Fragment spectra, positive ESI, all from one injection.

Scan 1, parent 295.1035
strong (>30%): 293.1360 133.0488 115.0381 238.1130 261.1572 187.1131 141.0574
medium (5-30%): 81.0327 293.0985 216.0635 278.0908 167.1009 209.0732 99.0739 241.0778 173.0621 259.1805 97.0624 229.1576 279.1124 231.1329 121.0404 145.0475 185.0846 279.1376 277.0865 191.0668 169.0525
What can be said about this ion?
Ion formula probably C11H19O9+. This scan alone may not settle the call. Some main peaks are unassigned, so the spectrum may be mixed. Eluted at 155 s.

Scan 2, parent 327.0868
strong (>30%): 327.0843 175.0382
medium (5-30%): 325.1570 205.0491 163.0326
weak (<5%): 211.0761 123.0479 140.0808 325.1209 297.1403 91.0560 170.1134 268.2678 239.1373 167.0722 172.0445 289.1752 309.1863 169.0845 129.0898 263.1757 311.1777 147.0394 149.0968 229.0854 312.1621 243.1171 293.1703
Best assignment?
Composition C18H15O6+; not identified further. This scan alone may not settle the call. (p = 0.92). Eluted at 160 s.
Annotated peaks: 175.0382 C10H7O3+ loss of C8H8O3; 205.0491 C11H9O4+ loss of C7H6O2; 211.0761 C14H11O2+ loss of C4H4O4; 229.0854 C14H13O3+ loss of C4H2O3; 327.0843 C18H15O6+ precursor

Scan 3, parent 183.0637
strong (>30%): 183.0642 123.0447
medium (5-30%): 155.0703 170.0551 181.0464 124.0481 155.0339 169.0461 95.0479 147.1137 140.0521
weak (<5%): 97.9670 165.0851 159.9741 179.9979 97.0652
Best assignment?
[M+H]+ of C9H10O4; a weak lead is Syringaldehyde, COc1cc(C=O)cc(OC)c1O or something close to it. This scan alone may not settle the call. (p = 0.57). Eluted at 158 s.
Ranked candidates for C9H10O4 [M+H]+: Syringaldehyde, COc1cc(C=O)cc(OC)c1O 12%; COC(=O)C12C=CC(OO1)C1CC12 3%; 1,6-dioxaspiro[4.4]nona-2,8-dien-4-yl acetate, CC(=O)OC1C=COC12C=CCO2 3%; none of these 82%
Annotated peaks: 95.0479 C6H7O+ loss of C3H4O3; 123.0447 C7H7O2+ loss of C2H4O2; 155.0339 C7H7O4+ loss of C2H4; 155.0703 C8H11O3+ loss of CO; 183.0642 C9H11O4+ precursor

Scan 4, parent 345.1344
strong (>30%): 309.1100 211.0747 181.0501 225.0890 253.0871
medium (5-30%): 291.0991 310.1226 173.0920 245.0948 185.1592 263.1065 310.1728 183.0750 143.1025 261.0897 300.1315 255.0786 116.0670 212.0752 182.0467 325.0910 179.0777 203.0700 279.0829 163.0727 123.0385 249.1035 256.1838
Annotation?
Likely formula C19H20O6 ([M+H]+, ion C19H21O6+). This scan alone may not settle the call. (p = 0.75). Eluted at 161 s.
Annotated peaks: 181.0501 C9H9O4+ loss of C10H12O2; 203.0700 C12H11O3+ loss of C7H10O3; 211.0747 C14H11O2+ loss of C5H10O4; 225.0890 C15H13O2+ loss of C4H8O4; 245.0948 C18H13O+ loss of CH8O5; 253.0871 C16H13O3+ loss of C3H8O3; 255.0786 C19H11O+ loss of H10O5; 261.0897 C18H13O2+ loss of CH8O4; 263.1065 C18H15O2+ loss of CH6O4; 291.0991 C19H15O3+ loss of 3 H2O; 309.1100 C19H17O4+ loss of 2 H2O

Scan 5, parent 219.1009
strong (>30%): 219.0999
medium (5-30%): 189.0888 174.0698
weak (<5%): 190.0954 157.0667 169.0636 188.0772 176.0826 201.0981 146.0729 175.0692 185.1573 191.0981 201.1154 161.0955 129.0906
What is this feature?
Ion formula probably C13H15O3+. Eluted at 164 s.

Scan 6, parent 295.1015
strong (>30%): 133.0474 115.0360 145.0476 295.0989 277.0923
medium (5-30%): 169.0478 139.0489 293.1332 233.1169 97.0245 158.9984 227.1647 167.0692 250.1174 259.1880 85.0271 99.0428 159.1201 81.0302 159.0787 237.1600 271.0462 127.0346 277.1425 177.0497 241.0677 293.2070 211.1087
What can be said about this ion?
Likely formula C11H18O9 ([M+H]+, ion C11H19O9+). Some main peaks are unassigned, so the spectrum may be mixed. Eluted at 154 s.

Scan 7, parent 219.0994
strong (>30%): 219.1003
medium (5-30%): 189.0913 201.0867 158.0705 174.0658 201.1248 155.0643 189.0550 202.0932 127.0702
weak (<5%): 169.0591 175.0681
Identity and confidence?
Composition C13H15O3+; not identified further. This scan alone may not settle the call. Eluted at 158 s.

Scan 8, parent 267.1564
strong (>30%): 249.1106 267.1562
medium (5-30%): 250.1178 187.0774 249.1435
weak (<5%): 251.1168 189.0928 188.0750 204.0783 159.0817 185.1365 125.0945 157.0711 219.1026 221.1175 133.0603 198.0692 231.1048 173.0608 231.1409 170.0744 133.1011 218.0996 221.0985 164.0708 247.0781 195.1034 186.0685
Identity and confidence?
Ion formula probably C15H23O4+. This scan alone may not settle the call. Eluted at 154 s.

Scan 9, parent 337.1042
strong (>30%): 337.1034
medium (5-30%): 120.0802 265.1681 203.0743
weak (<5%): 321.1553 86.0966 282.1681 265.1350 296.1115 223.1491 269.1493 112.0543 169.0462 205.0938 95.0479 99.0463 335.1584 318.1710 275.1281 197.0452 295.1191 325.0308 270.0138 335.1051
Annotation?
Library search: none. No formula scored well. Fragments with one fitting formula: 120.0802 C8H10N+, 86.0966 C5H12N+. Eluted at 156 s.

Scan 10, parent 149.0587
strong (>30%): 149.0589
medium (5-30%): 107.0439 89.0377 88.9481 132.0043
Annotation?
Ion formula probably C9H9O2+. Eluted at 156 s.

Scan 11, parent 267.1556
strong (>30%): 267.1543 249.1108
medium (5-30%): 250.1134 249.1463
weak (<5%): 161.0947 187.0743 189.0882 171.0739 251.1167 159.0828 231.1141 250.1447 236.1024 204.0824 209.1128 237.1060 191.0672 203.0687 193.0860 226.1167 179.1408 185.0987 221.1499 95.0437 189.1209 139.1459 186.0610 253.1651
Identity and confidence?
Composition C13H24NaO4+; not identified further. Eluted at 156 s.

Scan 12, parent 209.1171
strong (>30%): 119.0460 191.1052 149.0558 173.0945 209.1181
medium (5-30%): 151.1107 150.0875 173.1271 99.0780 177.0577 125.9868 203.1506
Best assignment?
Ion formula probably C12H17O3+. Some main peaks are unassigned, so the spectrum may be mixed. Eluted at 153 s.

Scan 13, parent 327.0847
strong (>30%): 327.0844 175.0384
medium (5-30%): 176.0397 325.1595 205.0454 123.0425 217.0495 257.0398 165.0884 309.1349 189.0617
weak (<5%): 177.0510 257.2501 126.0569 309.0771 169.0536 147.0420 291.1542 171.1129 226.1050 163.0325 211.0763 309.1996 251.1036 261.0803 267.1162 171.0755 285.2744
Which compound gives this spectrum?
Ion formula probably C18H15O6+. This scan alone may not settle the call. Eluted at 158 s.

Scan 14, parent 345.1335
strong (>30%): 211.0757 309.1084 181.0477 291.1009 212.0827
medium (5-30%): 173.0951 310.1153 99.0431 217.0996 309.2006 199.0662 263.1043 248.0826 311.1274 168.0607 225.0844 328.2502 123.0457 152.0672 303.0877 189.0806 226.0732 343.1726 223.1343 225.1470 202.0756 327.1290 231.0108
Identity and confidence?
Likely formula C19H20O6 ([M+H]+, ion C19H21O6+). Eluted at 160 s.

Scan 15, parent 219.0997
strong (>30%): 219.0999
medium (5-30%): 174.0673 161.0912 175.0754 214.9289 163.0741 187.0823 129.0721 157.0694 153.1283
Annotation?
Composition C13H15O3+; not identified further. This scan alone may not settle the call. Eluted at 157 s.

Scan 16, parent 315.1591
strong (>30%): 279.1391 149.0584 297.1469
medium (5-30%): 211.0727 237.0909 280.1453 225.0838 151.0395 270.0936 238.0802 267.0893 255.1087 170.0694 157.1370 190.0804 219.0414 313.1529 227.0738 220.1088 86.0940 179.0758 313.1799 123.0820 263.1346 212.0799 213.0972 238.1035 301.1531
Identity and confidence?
Likely formula C19H22O4 ([M+H]+, ion C19H23O4+). (p = 0.82). Eluted at 163 s.
Annotated peaks: 149.0584 C9H9O2+ loss of C10H14O2; 151.0395 C8H7O3+ loss of C11H16O; 237.0909 C16H13O2+ loss of C3H10O2; 279.1391 C19H19O2+ loss of 2 H2O; 297.1469 C19H21O3+ loss of H2O

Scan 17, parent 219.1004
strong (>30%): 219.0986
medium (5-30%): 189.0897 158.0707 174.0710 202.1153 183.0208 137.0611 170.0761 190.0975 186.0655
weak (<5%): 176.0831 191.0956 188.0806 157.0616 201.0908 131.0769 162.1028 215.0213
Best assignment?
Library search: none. No formula scored well. Precursor loses H2O to 201.0908, CH2O to 189.0897. Eluted at 162 s.

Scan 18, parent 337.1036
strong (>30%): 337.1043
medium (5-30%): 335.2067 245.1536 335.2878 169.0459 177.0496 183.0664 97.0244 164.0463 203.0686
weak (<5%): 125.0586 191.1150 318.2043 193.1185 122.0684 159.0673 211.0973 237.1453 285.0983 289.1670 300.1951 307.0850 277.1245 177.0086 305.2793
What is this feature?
Ion formula probably C18H18NaO5+. This ion alone may not settle the call. Eluted at 155 s.

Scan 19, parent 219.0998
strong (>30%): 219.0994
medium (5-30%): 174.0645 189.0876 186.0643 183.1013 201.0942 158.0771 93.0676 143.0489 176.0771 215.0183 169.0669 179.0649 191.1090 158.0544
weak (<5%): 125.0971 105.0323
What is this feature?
Composition C13H15O3+; not identified further. This scan alone may not settle the call. Eluted at 161 s.

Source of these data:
Source: Homo sapiens
MS platform: maXis
Study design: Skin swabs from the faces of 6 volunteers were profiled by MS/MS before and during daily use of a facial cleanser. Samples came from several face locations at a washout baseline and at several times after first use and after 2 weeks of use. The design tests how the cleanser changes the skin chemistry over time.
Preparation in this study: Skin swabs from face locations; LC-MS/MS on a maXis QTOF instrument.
This injection: material: facial skin swab; time: day 1, 0 hours after first use; treatment: Colgate facial cleanser
Study: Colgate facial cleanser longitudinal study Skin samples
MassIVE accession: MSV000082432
